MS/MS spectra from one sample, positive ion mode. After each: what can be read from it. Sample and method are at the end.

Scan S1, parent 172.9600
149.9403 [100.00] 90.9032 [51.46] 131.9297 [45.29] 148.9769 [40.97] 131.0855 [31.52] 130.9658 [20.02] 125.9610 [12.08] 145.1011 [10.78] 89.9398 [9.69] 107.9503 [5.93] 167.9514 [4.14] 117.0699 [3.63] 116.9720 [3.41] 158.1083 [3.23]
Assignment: Likely inorganic or metal-containing ion. (p = 0.80). Eluted at 425 s.

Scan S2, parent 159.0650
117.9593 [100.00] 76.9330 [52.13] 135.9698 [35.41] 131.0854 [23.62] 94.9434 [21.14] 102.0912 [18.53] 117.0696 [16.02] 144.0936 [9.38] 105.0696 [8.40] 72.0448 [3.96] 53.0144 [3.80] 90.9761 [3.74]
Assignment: Likely inorganic or metal-containing ion. A better scan would help confirm this. (p = 0.78). Eluted at 425 s.

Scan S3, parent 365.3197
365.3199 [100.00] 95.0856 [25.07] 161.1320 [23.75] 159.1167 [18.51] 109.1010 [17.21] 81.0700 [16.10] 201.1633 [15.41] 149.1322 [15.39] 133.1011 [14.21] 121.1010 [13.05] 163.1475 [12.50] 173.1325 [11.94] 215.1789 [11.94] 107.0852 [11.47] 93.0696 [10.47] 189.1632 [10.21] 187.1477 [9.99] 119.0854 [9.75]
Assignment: Ion formula probably C27H41+. (p = 0.88). Eluted at 427 s.
Fragment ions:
- m/z 365.3199 C27H41+ precursor
- m/z 215.1789 C16H23+
- m/z 201.1633 C15H21+
- m/z 189.1632 C14H21+
- m/z 187.1477 C14H19+
- m/z 173.1325 C13H17+
- m/z 163.1475 C12H19+
- m/z 161.1320 C12H17+
- m/z 159.1167 C12H15+
- m/z 149.1322 C11H17+
- m/z 133.1011 C10H13+
- m/z 121.1010 C9H13+
- m/z 119.0854 C9H11+
- m/z 109.1010 C8H13+
- m/z 107.0852 C8H11+
- m/z 95.0856 C7H11+
- m/z 93.0696 C7H9+
- m/z 81.0700 C6H9+

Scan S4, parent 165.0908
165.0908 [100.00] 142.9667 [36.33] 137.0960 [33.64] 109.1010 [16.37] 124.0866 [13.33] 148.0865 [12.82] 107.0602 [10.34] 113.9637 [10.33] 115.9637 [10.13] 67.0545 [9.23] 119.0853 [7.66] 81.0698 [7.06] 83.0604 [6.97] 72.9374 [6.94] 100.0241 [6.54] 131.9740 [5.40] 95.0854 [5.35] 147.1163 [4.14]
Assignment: Ion formula C10H13O2+; adduct and structure open. Eluted at 429 s.

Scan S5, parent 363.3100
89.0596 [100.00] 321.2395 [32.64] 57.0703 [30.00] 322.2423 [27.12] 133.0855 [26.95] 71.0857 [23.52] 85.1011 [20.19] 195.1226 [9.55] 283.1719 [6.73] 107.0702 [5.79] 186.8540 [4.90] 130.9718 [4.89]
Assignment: Likely 3,6,9,12-Tetraoxatetracosan-1-ol, CCCCCCCCCCCCOCCOCCOCCOCCO or a close isomer (C20H42O5, [M+H]+). Class: Organooxygen compounds. (p = 0.87). Eluted at 431 s.
Fragment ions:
- m/z 195.1226 C8H19O5+
- m/z 107.0702 C4H11O3+
- m/z 85.1011 C6H13+
- m/z 71.0857 C5H11+
- m/z 57.0703 C4H9+
Candidates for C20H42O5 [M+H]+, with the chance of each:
- 3,6,9,12-Tetraoxatetracosan-1-ol, CCCCCCCCCCCCOCCOCCOCCOCCO 87%
- not listed 13%

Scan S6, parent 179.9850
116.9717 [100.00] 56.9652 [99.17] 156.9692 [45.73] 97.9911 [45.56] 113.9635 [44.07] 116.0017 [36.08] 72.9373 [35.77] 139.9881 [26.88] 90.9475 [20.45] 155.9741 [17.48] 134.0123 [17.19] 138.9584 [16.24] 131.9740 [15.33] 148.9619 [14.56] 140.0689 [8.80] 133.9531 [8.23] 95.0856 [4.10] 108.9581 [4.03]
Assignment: Likely inorganic or metal-containing ion. (p = 0.80). Eluted at 432 s.

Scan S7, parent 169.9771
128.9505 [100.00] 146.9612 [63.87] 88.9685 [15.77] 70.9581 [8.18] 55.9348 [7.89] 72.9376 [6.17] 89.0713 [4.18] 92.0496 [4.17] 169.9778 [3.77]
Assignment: Likely inorganic or metal-containing ion. (p = 0.80). Eluted at 433 s.

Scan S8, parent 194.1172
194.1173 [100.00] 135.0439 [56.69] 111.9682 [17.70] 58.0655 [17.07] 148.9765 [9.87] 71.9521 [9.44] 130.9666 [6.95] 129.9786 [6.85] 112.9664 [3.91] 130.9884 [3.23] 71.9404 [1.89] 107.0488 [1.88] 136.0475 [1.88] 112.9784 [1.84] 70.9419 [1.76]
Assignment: Tentatively (4-carboxyphenyl)methyl-trimethylazanium, C[N+](C)(C)Cc1ccc(C(=O)O)cc1 (C11H16NO2, [M]+). (p = 0.53). Eluted at 433 s.
Fragment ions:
- m/z 194.1173 C11H16NO2+ precursor
- m/z 135.0439 C8H7O2+ (loss of C3H9N)
- m/z 58.0655 C3H8N+
Candidates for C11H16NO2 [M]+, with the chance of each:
- (4-carboxyphenyl)methyl-trimethylazanium, C[N+](C)(C)Cc1ccc(C(=O)O)cc1 53%
- not listed 47%

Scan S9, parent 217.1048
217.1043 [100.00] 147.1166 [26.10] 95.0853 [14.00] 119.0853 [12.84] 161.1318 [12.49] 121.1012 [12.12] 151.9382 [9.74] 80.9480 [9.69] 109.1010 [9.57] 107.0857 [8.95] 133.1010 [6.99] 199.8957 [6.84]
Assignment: Likely inorganic or metal-containing ion. A better scan would help confirm this. (p = 0.78). Eluted at 435 s.

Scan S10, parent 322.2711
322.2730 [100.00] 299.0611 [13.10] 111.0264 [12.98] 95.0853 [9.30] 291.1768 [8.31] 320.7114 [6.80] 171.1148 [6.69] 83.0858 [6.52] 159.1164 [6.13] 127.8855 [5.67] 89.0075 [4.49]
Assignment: Ion formula C18H37NNaO2+; adduct and structure open. This ion alone may not settle the call. Eluted at 437 s.

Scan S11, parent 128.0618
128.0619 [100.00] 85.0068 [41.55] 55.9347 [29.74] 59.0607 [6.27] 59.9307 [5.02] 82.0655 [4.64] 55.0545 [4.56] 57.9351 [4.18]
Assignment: No confident match or formula. Eluted at 438 s.

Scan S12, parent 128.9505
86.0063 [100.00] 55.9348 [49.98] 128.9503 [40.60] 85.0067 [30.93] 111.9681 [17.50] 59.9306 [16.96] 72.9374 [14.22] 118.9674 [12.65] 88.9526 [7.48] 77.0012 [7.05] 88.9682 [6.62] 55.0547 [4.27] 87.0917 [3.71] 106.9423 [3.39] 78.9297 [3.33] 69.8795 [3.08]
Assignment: Likely inorganic or metal-containing ion. A better scan would help confirm this. (p = 0.78). Eluted at 441 s.

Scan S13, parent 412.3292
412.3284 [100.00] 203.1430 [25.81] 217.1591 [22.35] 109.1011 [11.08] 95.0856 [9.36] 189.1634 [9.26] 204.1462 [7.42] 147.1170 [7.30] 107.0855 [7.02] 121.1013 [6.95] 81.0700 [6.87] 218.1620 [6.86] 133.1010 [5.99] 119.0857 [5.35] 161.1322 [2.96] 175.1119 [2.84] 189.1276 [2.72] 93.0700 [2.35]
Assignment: Small ions: 161.1322 C12H17+, 147.1170 C11H15+, 133.1010 C10H13+, 121.1013 C9H13+, 119.0857 C9H11+, 109.1011 C8H13+, 107.0855 C8H11+, 95.0856 C7H11+, 93.0700 C7H9+, 81.0700 C6H9+. Eluted at 441 s.

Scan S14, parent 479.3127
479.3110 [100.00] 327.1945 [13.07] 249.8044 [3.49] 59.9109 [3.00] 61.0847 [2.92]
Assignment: Ion formula probably C29H44NaO4+. (p = 0.55). Eluted at 443 s.
Fragment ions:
- m/z 479.3110 C29H44NaO4+ precursor
- m/z 327.1945 C21H27O3+
Candidates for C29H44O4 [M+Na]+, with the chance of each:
- Callystatin A, CCC(C=CC1CC=CC(=O)O1)=CC(C)CC=CC(C)=CC(C)C(=O)C(C)C(O)C(C)CC 26%
- not listed 74%

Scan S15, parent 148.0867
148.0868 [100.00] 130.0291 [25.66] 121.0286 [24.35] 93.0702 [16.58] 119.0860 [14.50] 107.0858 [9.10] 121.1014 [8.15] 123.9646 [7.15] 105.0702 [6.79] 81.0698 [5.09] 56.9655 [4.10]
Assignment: Ion formula probably C8H10N3+. Eluted at 444 s.

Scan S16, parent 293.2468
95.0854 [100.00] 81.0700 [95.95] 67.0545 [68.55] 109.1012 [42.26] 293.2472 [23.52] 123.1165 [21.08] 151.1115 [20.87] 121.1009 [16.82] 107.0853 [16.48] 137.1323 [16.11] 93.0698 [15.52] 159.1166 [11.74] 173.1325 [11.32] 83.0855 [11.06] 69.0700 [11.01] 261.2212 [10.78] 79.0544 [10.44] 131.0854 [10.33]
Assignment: Tentatively the lipid FA 18:3 methyl ester (C19H32O2, [M+H]+). (p = 0.84). Eluted at 444 s.
Fragment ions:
- m/z 293.2472 C19H33O2+ precursor
- m/z 261.2212 C18H29O+ (loss of CH4O)
- m/z 159.1166 C12H15+
- m/z 151.1115 C10H15O+
- m/z 137.1323 C10H17+
- m/z 131.0854 C10H11+
- m/z 123.1165 C9H15+
- m/z 121.1009 C9H13+
- m/z 109.1012 C8H13+
- m/z 107.0853 C8H11+
- m/z 95.0854 C7H11+
- m/z 93.0698 C7H9+
- m/z 83.0855 C6H11+
- m/z 81.0700 C6H9+
- m/z 79.0544 C6H7+
- m/z 69.0700 C5H9+
- m/z 67.0545 C5H7+

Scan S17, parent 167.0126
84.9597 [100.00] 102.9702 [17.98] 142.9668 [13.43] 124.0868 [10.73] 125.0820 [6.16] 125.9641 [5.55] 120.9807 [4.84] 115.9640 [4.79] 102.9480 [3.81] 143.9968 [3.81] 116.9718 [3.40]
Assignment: Likely inorganic or metal-containing ion. (p = 0.80). Eluted at 446 s.

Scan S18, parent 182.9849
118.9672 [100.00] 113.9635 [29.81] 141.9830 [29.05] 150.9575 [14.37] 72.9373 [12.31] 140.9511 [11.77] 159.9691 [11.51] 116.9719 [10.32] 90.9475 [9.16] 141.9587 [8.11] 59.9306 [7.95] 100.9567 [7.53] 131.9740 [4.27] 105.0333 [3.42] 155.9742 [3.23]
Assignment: Likely inorganic or metal-containing ion. (p = 0.80). Eluted at 447 s.

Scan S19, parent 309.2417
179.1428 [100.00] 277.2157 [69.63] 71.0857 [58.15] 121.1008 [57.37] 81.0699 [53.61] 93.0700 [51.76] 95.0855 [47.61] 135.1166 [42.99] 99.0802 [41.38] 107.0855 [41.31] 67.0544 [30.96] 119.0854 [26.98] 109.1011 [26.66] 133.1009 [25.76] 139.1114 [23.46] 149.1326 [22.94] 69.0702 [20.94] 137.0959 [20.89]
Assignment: Tentatively the lipid FA 18:3;O methyl ester (C19H32O3, [M+H]+). (p = 0.64). Eluted at 449 s.
Fragment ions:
- m/z 277.2157 C18H29O2+ (loss of CH4O)
- m/z 179.1428 C12H19O+
- m/z 149.1326 C11H17+
- m/z 139.1114 C9H15O+
- m/z 137.0959 C9H13O+
- m/z 135.1166 C10H15+
- m/z 133.1009 C10H13+
- m/z 121.1008 C9H13+
- m/z 119.0854 C9H11+
- m/z 109.1011 C8H13+
- m/z 107.0855 C8H11+
- m/z 99.0802 C6H11O+
- m/z 95.0855 C7H11+
- m/z 93.0700 C7H9+
- m/z 81.0699 C6H9+
- m/z 71.0857 C5H11+
- m/z 69.0702 C5H9+
- m/z 67.0544 C5H7+

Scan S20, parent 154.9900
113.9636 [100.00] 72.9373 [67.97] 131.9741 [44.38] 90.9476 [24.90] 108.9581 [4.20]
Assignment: Likely inorganic or metal-containing ion. (p = 0.80). Eluted at 450 s.

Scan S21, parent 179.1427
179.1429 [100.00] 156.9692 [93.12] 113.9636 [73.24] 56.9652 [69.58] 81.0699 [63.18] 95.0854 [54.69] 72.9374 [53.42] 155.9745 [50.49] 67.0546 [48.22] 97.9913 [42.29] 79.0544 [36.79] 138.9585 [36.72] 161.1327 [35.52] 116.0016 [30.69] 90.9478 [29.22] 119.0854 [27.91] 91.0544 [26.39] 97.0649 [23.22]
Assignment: Ion formula probably C12H19O+. Possibly formed in the source. Eluted at 450 s.

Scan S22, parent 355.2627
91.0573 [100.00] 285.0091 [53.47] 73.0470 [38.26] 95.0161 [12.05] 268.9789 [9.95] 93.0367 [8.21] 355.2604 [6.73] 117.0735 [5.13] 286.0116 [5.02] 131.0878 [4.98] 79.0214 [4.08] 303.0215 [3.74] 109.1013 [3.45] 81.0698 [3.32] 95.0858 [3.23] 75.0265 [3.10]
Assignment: Likely siloxane background ion. (p = 0.95). Eluted at 453 s.

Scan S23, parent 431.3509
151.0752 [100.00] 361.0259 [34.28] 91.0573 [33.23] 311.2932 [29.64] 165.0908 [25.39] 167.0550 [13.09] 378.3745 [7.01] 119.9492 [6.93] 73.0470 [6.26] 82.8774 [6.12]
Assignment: Ion formula probably C28H47O3+. A better scan would help confirm this. (p = 0.88). Eluted at 454 s.
Fragment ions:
- m/z 311.2932 C20H39O2+
- m/z 165.0908 C10H13O2+
- m/z 151.0752 C9H11O2+

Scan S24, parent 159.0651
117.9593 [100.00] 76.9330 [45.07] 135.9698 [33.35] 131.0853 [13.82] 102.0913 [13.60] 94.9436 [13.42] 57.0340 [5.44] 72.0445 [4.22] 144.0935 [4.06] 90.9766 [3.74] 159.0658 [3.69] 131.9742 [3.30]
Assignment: Likely inorganic or metal-containing ion. A better scan would help confirm this. (p = 0.78). Eluted at 456 s.

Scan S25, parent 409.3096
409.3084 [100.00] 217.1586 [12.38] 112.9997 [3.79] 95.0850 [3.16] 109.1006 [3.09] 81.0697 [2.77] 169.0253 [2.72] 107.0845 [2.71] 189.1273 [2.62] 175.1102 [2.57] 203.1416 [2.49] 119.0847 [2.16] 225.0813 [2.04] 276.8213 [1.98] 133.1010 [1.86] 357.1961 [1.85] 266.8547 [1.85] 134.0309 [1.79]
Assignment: Ion formula probably C28H41O2+. (p = 0.86). Eluted at 457 s.
Fragment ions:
- m/z 409.3084 C28H41O2+ precursor
- m/z 217.1586 C15H21O+
- m/z 189.1273 C13H17O+
- m/z 133.1010 C10H13+
- m/z 119.0847 C9H11+
- m/z 109.1006 C8H13+
- m/z 107.0845 C8H11+
- m/z 95.0850 C7H11+
- m/z 81.0697 C6H9+
Candidates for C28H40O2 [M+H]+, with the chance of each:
- CC1CC(=O)CC2(C)C1CCC1(C)C2CC=C2C3=C(CCC(C)(C)C3=O)CCC21C 29%
- not listed 71%

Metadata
Species: Mus musculus
Acquired on: Q Exactive
Study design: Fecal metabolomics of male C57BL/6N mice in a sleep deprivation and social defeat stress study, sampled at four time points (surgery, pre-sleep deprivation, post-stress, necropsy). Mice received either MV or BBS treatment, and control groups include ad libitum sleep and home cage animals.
Treatment: MV
Method: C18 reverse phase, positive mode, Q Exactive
Latitude and longitude as deposited: 42.06 N, 87.67 W
Material: stool
Strain: C57BL/6N
Time: surgery
Sleep: sleep deprivation
Extract: methanol-water (1:1)
Data set: ONR Primary - Stool
Tags: sleep, GNPS, ONR, Stool, Metabolomics
